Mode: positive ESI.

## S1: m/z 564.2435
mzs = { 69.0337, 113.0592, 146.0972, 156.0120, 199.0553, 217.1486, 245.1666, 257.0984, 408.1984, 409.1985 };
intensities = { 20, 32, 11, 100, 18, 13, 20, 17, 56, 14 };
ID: Low-mass fragments fit 113.0592 C6H9O2+, 69.0337 C4H5O+. RT = 263 s

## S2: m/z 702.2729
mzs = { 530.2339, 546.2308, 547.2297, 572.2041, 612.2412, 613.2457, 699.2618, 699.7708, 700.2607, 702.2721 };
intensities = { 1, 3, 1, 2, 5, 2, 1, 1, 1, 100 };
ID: Ranked ion formulas (unconfirmed): C35H44NO14+ 0.18. RT = 271 s

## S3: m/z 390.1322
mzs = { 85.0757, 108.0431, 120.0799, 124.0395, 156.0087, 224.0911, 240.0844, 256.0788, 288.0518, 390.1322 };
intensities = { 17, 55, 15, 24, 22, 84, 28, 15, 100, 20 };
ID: Low-mass fragments fit 120.0799 C8H10N+, 85.0757 C4H9N2+. RT = 31 s

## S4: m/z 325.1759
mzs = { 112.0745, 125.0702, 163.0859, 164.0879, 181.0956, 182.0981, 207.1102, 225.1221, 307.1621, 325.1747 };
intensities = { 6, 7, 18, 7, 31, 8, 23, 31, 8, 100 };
assignment = ["C6H10NO+", "C6H9N2O+", "C9H11N2O+", "", "C9H13N2O2+", "", "C11H15N2O2+", "C11H17N2O3+", "C16H23N2O4+ loss of H2O", "precursor"]
ID: Ion formula probably C16H25N2O5+. This scan alone may not settle the call. RT = 160 s

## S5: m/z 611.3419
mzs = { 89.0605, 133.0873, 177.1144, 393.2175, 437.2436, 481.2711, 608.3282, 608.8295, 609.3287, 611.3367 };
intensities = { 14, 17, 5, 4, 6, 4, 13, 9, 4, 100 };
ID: Ion formula C33H47N4O7+; adduct and structure open. This scan alone may not settle the call. RT = 230 s

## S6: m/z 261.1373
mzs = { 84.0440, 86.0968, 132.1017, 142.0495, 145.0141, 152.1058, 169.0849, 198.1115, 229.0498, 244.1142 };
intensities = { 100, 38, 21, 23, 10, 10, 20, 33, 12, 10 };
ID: Low-mass fragments fit 132.1017 C6H14NO2+, 84.0440 C4H6NO+. Often a marker: 84.0440 (glutamate or glutamine fragment); isomers are possible. RT = 59 s

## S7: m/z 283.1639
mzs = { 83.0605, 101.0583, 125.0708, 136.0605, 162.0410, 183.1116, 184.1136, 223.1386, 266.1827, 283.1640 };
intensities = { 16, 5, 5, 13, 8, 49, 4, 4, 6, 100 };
assignment = ["C4H7N2+", "C5H9O2+", "C6H9N2O+", "", "", "C9H15N2O2+", "", "", "", "precursor"]
ID: Ion formula probably C14H23N2O4+. RT = 51 s

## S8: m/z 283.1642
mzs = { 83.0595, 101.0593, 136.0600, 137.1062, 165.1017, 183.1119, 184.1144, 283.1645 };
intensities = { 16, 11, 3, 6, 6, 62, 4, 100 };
assignment = ["C4H7N2+", "C5H9O2+", "C4H10NO4+", "C8H13N2+", "C9H13N2O+", "C9H15N2O2+", "", "precursor"]
ID: Ion formula probably C14H23N2O4+. RT = 60 s.
Chance of each structure for C14H23N2O4 [M]+: Cc1n(CCCCC(=O)O)cc[n+]1CCCCC(=O)O (in silico) 16%; something else 84%

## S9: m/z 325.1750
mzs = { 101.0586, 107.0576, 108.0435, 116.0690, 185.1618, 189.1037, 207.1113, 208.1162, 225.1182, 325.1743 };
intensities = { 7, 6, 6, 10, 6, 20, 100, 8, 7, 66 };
assignment = ["C5H9O2+", "", "C6H6NO+", "C5H10NO2+", "", "", "C11H15N2O2+", "", "", "precursor"]
ID: Ion formula probably C16H25N2O5+. This scan alone may not settle the call. RT = 116 s

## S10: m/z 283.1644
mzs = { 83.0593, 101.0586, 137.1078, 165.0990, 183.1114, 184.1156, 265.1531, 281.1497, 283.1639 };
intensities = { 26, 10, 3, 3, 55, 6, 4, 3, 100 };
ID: Ranked ion formulas (unconfirmed): C14H23N2O4+ 0.85. Top candidate: [M+H]+ of C14H22N2O4. Assuming C14H23N2O4+: fragment formulas: 265.1531 C14H21N2O3+, 183.1114 C9H15N2O2+, 101.0586 C5H9O2+, 83.0593 C4H7N2+. RT = 61 s

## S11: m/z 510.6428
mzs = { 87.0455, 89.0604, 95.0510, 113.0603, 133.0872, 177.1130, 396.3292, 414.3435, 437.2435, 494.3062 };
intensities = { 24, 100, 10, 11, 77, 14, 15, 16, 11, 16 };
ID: Unassigned. RT = 246 s

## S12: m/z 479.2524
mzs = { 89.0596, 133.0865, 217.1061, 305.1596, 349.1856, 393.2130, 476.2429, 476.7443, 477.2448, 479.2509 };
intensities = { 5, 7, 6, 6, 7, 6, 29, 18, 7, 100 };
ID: Low-mass fragments fit 89.0596 C4H9O2+. Often a marker: 89.0596 (polyethylene glycol unit); isomers are possible. RT = 212 s

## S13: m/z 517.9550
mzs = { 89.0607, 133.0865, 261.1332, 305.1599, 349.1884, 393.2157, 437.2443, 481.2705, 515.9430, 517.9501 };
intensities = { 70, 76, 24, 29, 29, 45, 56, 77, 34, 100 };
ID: No annotation. RT = 245 s

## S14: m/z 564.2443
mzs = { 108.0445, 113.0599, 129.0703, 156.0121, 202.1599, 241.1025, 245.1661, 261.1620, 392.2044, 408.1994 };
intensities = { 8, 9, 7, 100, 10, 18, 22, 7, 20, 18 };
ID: Low-mass fragments fit 108.0445 C6H6NO+. RT = 261 s

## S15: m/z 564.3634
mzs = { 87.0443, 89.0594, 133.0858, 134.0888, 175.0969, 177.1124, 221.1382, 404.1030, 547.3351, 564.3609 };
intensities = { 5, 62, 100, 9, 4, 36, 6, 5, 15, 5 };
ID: Losses from the precursor: NH3 to 547.3351. Ranked ion formulas (unconfirmed): C30H50N3O7+ 0.51. Assuming C30H50N3O7+: main product ions: 547.3351 C30H47N2O7+, 87.0443 C4H7O2+. RT = 198 s

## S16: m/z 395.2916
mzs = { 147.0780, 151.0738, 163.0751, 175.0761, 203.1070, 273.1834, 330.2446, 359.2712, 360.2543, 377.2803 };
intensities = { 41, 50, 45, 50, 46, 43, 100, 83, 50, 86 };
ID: Ion formula probably C22H39N2O4+. This scan alone may not settle the call. RT = 281 s

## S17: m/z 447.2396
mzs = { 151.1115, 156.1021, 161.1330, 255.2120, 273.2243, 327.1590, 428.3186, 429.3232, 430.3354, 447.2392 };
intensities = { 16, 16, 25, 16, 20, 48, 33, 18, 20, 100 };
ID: Low-mass fragments fit 151.1115 C10H15O+. RT = 264 s

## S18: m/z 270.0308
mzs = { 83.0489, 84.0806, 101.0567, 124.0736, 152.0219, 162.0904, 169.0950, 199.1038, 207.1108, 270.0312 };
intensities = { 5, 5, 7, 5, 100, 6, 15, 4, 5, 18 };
assignment = ["C5H7O+", "C5H10N+", "", "C7H10NO+", "C4H4FN3NaO+", "", "", "", "", "precursor"]
ID: Likely Emtricitabine, Nc1nc(=O)n(C2CSC(CO)O2)cc1F (C8H10FN3O3S, [M+Na]+). RT = 35 s.
Chance of each structure for C8H10FN3O3S [M+Na]+: Emtricitabine, Nc1nc(=O)n(C2CSC(CO)O2)cc1F 82%; something else 18%

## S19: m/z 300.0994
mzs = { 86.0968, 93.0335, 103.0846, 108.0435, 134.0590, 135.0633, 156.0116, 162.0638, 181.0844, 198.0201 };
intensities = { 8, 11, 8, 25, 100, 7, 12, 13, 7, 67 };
assignment = ["", "C6H5O+", "", "C6H6NO+", "C8H8NO+", "", "", "C8H8N3O+", "C10H13O3+", "C8H8NO3S+"]
ID: C12H18N3O4S+; most likely C12H17N3O4S as [M+H]+. No structure assigned. Class: Benzene and substituted derivatives. RT = 90 s

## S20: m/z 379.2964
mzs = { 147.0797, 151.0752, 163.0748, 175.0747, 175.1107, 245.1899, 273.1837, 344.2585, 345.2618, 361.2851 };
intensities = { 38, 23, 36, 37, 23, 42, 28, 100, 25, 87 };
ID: Ion formula probably C22H39N2O3+. This scan alone may not settle the call. RT = 287 s

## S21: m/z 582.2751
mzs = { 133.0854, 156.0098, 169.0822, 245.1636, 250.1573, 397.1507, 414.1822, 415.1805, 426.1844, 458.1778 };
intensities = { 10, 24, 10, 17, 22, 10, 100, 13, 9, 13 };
assignment = ["", "C6H6NO2S+", "", "C15H21N2O+", "", "C17H25N4O5S+", "C22H28N3O3S+", "C26H27N2OS+", "C28H28NOS+", ""]
ID: Tentatively CNC(=O)NC(C(=O)NC(Cc1ccccc1)CC(O)C(Cc1ccccc1)NC(=O)OCc1cncs1)C(C)C (C30H39N5O5S, [M+H]+). Class: Carboxylic acids and derivatives. This scan alone may not settle the call. RT = 293 s.
Chance of each structure for C30H39N5O5S [M+H]+: CNC(=O)NC(C(=O)NC(Cc1ccccc1)CC(O)C(Cc1ccccc1)NC(=O)OCc1cncs1)C(C)C 57%; something else 43%

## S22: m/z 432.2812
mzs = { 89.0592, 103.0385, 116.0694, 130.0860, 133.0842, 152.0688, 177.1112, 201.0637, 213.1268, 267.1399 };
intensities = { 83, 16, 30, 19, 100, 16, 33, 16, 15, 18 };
assignment = ["C4H9O2+", "C4H7O3+", "", "", "C6H13O3+", "C8H10NO2+", "C8H17O4+", "", "C15H17O+", ""]
ID: Ion formula C18H42NO10+; adduct and structure open. Class: Organooxygen compounds. This scan alone may not settle the call. RT = 179 s

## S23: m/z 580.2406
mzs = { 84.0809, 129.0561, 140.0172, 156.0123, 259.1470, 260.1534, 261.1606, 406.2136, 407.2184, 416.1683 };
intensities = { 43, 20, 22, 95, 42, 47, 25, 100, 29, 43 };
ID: Low-mass fragments fit 84.0809 C5H10N+. Often a marker: 84.0809 (lysine or pipecolate immonium); isomers are possible. RT = 256 s

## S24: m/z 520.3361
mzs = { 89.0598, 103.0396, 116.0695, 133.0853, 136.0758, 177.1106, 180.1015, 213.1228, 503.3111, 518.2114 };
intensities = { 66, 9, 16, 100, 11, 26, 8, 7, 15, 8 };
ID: Ranked ion formulas (unconfirmed): C28H46N3O6+ 0.71. Assuming C28H46N3O6+: main product ions: 213.1228 C10H17N2O3+, 180.1015 C10H14NO2+, 116.0695 C5H10NO2+. RT = 194 s

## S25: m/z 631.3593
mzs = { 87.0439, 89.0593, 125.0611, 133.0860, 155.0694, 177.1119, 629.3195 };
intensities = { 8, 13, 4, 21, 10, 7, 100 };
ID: Low-mass fragments fit 155.0694 C8H11O3+, 89.0593 C4H9O2+, 87.0439 C4H7O2+. RT = 202 s

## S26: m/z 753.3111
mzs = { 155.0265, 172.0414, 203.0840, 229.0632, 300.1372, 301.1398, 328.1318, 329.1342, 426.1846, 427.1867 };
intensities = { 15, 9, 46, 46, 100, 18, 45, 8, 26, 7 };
assignment = ["C6H7N2OS+", "C7H10NO2S+", "", "", "", "", "", "", "", ""]
ID: Tentatively CC(C)C(NC(=O)N(C)Cc1csc(C(C)(O)CO)n1)C(=O)NC(Cc1ccccc1)CC(O)C(Cc1ccccc1)NC(=O)OCc1cncs1 (C37H48N6O7S2, [M+H]+). Class: Carboxylic acids and derivatives. RT = 294 s.
Chance of each structure for C37H48N6O7S2 [M+H]+: CC(C)C(NC(=O)N(C)Cc1csc(C(C)(O)CO)n1)C(=O)NC(Cc1ccccc1)CC(O)C(Cc1ccccc1)NC(=O)OCc1cncs1 63%; CC(C)C(NC(=O)N(C)Cc1csc(C(C)(C)OO)n1)C(=O)NC(Cc1ccccc1)CC(O)C(Cc1ccccc1)NC(=O)OCc1cncs1 8%; something else 29%

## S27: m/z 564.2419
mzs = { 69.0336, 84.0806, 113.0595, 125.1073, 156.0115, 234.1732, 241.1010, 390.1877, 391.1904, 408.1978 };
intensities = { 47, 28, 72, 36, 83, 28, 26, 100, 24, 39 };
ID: Low-mass fragments fit 125.1073 C7H13N2+, 113.0595 C6H9O2+, 84.0806 C5H10N+, 69.0336 C4H5O+. Often a marker: 84.0806 (lysine or pipecolate immonium); isomers are possible. RT = 274 s

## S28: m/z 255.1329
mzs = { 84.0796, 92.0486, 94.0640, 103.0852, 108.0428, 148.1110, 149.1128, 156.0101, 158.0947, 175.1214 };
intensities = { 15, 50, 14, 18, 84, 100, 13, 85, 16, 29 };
assignment = ["C5H10N+", "C6H6N+", "C6H8N+", "C4H11N2O+", "C6H6NO+", "C10H14N+", "", "", "C11H12N+ loss of CH7NO4", "C11H15N2+ loss of CH4O4"]
ID: [M+H]+ of C12H18N2O4; a weak lead is pyrraline, NC(CCCCn1c(C=O)ccc1CO)C(=O)O or something close to it. RT = 40 s.
Chance of each structure for C12H18N2O4 [M+H]+: pyrraline, NC(CCCCn1c(C=O)ccc1CO)C(=O)O 45%; something else 55%

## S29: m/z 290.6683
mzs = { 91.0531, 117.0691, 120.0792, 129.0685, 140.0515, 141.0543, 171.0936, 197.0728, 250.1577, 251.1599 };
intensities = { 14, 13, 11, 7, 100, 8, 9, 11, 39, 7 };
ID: Unassigned. RT = 305 s

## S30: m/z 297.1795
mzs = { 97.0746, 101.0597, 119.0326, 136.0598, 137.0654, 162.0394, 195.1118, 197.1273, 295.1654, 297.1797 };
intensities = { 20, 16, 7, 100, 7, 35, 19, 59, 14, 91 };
assignment = ["C5H9N2+", "C5H9O2+", "C4H7O4+", "C4H10NO4+", "", "", "C10H15N2O2+", "C10H17N2O2+", "", "precursor"]
ID: Ion formula C15H25N2O4+; adduct and structure open. This scan alone may not settle the call. RT = 133 s

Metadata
Species: Homo sapiens
Instrument: maXis
Study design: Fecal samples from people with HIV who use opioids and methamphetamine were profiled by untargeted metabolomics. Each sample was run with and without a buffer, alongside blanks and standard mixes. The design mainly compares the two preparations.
Preparation in this study: Feces extracted in 50% MeOH with sulfamethazine, diluted 10x, C18 reversed-phase UHPLC on a Bruker maXis Impact QTOF.
Extract: 50% methanol
Treatment: no buffer
Clinical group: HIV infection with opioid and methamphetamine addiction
Method: C18 RP-UHPLC, Bruker maXis Impact
Material: feces
Dataset: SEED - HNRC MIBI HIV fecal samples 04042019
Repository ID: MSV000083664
